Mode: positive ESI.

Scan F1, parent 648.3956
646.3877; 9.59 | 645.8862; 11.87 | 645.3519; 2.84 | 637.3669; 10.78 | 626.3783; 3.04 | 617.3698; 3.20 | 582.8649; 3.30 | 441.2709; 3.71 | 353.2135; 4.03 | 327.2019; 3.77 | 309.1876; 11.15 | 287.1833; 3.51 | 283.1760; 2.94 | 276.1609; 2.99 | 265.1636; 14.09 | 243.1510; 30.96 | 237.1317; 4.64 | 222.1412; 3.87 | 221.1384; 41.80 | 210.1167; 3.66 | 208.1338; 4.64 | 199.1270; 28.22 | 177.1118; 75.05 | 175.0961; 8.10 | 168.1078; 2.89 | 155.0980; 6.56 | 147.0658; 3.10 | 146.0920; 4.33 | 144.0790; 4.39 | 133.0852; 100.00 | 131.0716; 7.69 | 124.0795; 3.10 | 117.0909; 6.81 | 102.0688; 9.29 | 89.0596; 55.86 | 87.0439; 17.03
Tentative composition C32H58NO12+. A better scan would help confirm this. (p = 0.80). RT = 3.7 min.
Fragment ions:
  m/z 265.1636 C12H25O6+
  m/z 237.1317 C10H21O6+
  m/z 221.1384 C10H21O5+
  m/z 208.1338 C12H18NO2+
  m/z 175.0961 C8H15O4+
  m/z 133.0852 C6H13O3+
  m/z 117.0909 C6H13O2+
  m/z 89.0596 C4H9O2+
  m/z 87.0439 C4H7O2+

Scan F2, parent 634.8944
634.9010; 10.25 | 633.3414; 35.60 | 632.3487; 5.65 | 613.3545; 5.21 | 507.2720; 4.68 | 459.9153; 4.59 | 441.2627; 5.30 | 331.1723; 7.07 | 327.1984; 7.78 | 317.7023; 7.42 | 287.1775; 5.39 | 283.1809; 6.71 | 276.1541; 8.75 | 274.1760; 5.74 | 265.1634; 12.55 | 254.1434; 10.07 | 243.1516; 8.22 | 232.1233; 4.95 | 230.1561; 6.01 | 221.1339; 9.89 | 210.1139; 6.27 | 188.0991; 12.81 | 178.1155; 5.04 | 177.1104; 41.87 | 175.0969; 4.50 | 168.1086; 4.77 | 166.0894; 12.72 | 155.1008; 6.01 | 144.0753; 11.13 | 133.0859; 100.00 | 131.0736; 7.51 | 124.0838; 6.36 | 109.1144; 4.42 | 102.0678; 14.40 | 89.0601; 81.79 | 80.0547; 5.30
Small ions: 133.0859 C6H13O3+, 89.0601 C4H9O2+. Possible markers: 133.0859 (polyethylene glycol unit), 89.0601 (polyethylene glycol unit). RT = 3.6 min

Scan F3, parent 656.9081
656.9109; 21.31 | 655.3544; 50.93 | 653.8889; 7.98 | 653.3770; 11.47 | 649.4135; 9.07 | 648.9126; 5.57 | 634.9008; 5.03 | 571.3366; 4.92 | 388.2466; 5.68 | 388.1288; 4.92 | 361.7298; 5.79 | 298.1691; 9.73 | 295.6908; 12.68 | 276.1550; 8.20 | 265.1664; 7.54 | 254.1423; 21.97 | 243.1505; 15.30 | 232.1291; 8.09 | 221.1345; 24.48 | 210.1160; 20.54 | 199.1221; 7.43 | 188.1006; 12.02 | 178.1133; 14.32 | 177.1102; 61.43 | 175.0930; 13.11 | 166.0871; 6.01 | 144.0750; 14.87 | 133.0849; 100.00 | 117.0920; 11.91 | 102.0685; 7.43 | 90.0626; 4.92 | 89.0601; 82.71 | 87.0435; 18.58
Small ions: 89.0601 C4H9O2+, 87.0435 C4H7O2+. Possible markers: 89.0601 (polyethylene glycol unit). RT = 3.7 min

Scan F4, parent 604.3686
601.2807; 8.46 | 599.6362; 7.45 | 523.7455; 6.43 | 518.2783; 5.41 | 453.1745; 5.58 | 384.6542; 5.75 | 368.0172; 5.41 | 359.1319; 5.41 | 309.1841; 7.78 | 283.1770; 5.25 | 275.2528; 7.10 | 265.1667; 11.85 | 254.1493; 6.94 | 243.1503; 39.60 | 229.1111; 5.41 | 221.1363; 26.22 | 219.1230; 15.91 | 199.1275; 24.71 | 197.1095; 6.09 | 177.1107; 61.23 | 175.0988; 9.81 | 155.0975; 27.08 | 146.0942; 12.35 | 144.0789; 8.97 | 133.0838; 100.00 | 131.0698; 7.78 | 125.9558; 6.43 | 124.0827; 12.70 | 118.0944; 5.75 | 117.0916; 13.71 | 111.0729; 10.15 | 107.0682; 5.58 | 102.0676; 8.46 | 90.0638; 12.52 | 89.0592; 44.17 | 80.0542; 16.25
Tentative composition C30H54NO11+. A better scan would help confirm this. Some main peaks are unassigned, so the spectrum may be mixed. RT = 3.6 min

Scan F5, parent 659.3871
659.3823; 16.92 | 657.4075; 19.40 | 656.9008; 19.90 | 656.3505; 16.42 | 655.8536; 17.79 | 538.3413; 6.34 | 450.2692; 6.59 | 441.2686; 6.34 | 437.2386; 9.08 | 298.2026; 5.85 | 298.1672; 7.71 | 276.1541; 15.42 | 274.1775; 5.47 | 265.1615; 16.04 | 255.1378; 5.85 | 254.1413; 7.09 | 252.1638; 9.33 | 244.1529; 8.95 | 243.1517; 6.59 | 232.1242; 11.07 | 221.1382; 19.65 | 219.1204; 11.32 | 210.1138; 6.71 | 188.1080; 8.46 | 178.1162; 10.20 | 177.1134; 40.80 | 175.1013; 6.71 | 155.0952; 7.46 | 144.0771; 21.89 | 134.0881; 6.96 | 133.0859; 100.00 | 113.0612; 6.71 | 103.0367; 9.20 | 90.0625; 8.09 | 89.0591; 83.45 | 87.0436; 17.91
Tentative composition C32H51N8O7+. This spectrum alone may not be enough to confirm it. (p = 0.56). RT = 3.7 min.
Fragment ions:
  m/z 659.3823 precursor
  m/z 450.2692 C22H36N5O5+
  m/z 298.2026 C17H24N5+
  m/z 276.1541 C11H22N3O5+
  m/z 274.1775 C13H20N7+
  m/z 265.1615 C8H21N6O4+
  m/z 255.1378 C17H19O2+
  m/z 244.1529 C12H22NO4+
  m/z 232.1242 C18H16+•
  m/z 219.1204 C6H15N6O3+
  m/z 144.0771 C5H10N3O2+
  m/z 87.0436 C4H7O2+
Structure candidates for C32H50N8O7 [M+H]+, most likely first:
  CC(C)CC(NC(=O)C(Cc1cnc[nH]1)NC(=O)C(N)C(C)C)C(=O)N1CCCC1C(=O)N1CCCC1C(=O)N1CCCC1C(=O)O 0.18
  CCC(C)C(NC(=O)C(Cc1cnc[nH]1)NC(=O)C(N)C(C)C)C(=O)N1CCCC1C(=O)N1CCCC1C(=O)N1CCCC1C(=O)O (in silico) 0.03
  something else 0.79

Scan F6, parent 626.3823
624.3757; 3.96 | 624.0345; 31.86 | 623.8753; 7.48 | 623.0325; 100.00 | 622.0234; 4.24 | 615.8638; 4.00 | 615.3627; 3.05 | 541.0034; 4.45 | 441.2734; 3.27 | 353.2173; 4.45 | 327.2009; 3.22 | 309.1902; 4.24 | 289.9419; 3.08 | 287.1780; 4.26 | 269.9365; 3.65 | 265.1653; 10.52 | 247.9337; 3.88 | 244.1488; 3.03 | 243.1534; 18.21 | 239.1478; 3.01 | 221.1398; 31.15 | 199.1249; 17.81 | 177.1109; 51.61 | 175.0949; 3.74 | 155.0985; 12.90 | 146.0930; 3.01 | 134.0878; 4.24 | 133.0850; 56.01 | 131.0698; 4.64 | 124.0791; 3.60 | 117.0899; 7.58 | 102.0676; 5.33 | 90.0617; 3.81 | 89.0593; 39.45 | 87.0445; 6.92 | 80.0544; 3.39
Small ions: 89.0593 C4H9O2+, 87.0445 C4H7O2+. Possible markers: 89.0593 (polyethylene glycol unit). RT = 3.6 min

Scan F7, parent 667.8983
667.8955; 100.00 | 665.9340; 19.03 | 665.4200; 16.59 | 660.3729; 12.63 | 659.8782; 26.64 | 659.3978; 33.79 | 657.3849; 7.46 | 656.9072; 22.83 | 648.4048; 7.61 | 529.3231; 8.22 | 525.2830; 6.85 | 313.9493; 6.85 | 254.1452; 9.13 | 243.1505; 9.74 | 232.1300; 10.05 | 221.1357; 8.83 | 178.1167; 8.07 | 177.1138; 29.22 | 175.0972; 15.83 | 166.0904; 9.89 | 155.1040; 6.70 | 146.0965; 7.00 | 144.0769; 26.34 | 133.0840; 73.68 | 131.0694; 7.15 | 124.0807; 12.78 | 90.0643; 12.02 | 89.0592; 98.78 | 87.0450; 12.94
Small ions: 146.0965 C10H12N+, 89.0592 C4H9O2+. Possible markers: 89.0592 (polyethylene glycol unit). RT = 3.7 min

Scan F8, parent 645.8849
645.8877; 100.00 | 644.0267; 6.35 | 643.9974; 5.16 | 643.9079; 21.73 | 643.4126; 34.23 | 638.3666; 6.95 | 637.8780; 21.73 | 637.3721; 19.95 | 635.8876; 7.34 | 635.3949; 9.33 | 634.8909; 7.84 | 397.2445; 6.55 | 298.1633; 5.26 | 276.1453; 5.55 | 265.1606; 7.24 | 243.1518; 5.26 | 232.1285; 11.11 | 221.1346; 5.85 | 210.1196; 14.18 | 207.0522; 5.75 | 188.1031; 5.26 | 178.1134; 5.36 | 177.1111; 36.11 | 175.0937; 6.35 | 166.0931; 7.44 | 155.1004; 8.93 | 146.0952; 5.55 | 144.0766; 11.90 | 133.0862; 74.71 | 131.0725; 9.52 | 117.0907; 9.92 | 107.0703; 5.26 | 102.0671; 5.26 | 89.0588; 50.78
Small ions: 133.0862 C6H13O3+, 107.0703 C4H11O3+, 89.0588 C4H9O2+. Possible markers: 133.0862 (polyethylene glycol unit), 89.0588 (polyethylene glycol unit). RT = 3.6 min

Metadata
Sample origin: Homo sapiens
MS platform: maXis impact HD
Method: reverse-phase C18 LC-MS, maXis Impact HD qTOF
Material: stool (fecal swab)
Extract: 90% ethanol-water
Dataset: American Gut Phase 1 - Metabolomics
